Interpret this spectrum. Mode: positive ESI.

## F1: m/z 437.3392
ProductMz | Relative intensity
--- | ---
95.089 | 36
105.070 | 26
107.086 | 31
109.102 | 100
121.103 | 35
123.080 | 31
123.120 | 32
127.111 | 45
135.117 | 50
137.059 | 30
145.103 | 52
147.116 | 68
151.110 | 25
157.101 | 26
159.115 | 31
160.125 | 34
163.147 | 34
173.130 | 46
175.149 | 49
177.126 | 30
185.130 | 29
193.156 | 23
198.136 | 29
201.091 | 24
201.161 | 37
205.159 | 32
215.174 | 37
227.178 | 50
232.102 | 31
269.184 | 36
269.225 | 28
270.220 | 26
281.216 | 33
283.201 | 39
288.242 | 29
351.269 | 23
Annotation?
Best ion formula, uncertain: C30H45O2+. Elutes at 425 s.

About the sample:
Source given for the study: Scleractinia
Acquired on: maXis
Preparation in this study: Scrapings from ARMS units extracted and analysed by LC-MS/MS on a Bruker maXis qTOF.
Study design: Scrapings from autonomous reef monitoring structures (ARMS) deployed around Papua New Guinea along a known pH gradient were profiled by LC-MS. The study aims to relate the metabolomes of the reef communities to the pH gradient.
Method: maXis qTOF LC-MS
Setting: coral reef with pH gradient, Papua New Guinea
Material: ARMS unit scrapings
Data set: Papua New Guinea pH gradient ARMS
